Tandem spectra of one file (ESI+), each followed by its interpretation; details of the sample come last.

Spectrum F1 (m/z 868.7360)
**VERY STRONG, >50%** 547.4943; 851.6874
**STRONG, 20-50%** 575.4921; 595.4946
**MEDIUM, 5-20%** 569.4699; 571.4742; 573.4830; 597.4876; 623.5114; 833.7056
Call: Best ion formula, uncertain: C55H98NO6+. Likely class: Glycerolipids. Confidence 0.86. Retention time: 26.5 min.
Fragment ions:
m/z 547.4943 C32H67O6+
m/z 575.4921 C36H65NO4+•
m/z 595.4946 C36H67O6+
m/z 597.4876 C39H65O4+
m/z 623.5114 C37H69NO6+•

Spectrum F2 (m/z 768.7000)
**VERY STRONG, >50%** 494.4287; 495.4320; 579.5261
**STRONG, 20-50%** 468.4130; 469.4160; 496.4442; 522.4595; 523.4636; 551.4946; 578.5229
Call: Best ion formula, uncertain: C47H92NO6+. The selected precursor is its M+2 isotope peak. Retention time: 26.5 min.

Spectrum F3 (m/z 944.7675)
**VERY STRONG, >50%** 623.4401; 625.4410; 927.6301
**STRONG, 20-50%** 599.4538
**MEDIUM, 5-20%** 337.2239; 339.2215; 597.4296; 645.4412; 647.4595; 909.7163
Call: Best ion formula, uncertain: C61H102NO6+. Some main peaks are unassigned, so the spectrum may be mixed. Retention time: 26.5 min.

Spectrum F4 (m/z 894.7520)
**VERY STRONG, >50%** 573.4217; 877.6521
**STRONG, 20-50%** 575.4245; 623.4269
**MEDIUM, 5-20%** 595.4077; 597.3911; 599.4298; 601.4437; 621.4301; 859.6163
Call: Best ion formula, uncertain: C57H100NO6+. Some main peaks are unassigned, so the spectrum may be mixed. Retention time: 26.6 min.

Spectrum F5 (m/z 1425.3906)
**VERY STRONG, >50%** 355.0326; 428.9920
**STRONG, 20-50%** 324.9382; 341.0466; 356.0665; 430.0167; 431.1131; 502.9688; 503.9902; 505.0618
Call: Likely siloxane background ion. A better scan would help confirm this. Confidence 0.93. Retention time: 26.6 min.

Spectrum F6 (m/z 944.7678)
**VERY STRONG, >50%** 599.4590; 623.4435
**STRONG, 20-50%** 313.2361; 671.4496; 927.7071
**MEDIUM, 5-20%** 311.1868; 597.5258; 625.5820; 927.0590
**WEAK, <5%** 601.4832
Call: Best ion formula, uncertain: C61H102NO6+. Some main peaks are unassigned, so the spectrum may be mixed. Retention time: 26.7 min.

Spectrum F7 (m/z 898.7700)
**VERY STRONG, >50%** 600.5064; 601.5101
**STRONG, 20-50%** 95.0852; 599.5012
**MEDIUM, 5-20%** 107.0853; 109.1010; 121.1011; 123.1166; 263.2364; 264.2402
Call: Fragments with one fitting formula: 123.1166 C9H15+, 121.1011 C9H13+, 109.1010 C8H13+, 107.0853 C8H11+, 95.0852 C7H11+. No formula scored well. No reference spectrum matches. Retention time: 26.7 min.

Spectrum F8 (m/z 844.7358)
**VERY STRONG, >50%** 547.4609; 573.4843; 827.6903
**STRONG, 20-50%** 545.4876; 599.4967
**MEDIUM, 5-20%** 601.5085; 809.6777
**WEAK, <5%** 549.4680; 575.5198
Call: Ion formula C53H98NO6+; adduct and structure open. Retention time: 26.6 min.

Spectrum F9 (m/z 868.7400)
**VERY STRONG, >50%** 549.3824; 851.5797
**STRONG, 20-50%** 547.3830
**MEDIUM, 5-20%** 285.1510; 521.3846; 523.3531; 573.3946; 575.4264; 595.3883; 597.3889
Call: Best ion formula, uncertain: C55H98NO6+. A better scan would help confirm this. Some main peaks are unassigned, so the spectrum may be mixed. Retention time: 26.7 min.

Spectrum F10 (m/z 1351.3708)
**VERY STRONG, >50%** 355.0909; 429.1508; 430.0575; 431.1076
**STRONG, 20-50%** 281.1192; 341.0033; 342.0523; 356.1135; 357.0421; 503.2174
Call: Likely siloxane background ion. A better scan would help confirm this. Confidence 0.93. Retention time: 26.4 min.

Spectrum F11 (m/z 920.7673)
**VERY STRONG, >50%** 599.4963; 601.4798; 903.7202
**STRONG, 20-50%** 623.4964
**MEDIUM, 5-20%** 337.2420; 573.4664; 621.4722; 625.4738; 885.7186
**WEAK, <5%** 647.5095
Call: Ion formula C59H102NO6+; adduct and structure open. Retention time: 26.6 min.

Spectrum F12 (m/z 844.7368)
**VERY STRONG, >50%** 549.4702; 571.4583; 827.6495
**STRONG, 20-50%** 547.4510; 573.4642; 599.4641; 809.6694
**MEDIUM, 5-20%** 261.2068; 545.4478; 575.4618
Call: Best ion formula, uncertain: C53H98NO6+. Some main peaks are unassigned, so the spectrum may be mixed. Retention time: 26.8 min.

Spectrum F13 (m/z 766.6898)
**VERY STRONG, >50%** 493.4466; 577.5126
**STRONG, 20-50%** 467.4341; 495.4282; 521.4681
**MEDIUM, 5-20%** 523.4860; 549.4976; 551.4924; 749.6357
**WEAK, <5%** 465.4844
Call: Best ion formula, uncertain: C47H92NO6+. Likely class: Glycerolipids. A better scan would help confirm this. Confidence 0.88. Retention time: 26.6 min.

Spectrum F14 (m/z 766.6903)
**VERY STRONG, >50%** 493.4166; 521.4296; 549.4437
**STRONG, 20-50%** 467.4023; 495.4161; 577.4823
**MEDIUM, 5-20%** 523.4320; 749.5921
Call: Ion formula C47H92NO6+; adduct and structure open. Some main peaks are unassigned, so the spectrum may be mixed. Retention time: 26.5 min.

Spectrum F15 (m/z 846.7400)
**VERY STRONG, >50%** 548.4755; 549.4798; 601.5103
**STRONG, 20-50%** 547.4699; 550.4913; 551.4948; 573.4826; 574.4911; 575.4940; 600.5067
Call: No formula scored well. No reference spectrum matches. Retention time: 26.7 min.

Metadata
Organism: Homo sapiens
Acquired on: LTQ Velos ETD
Material: blood plasma
Clinical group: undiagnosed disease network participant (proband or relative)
Method: LC-MS/MS lipidomics, positive mode
Project: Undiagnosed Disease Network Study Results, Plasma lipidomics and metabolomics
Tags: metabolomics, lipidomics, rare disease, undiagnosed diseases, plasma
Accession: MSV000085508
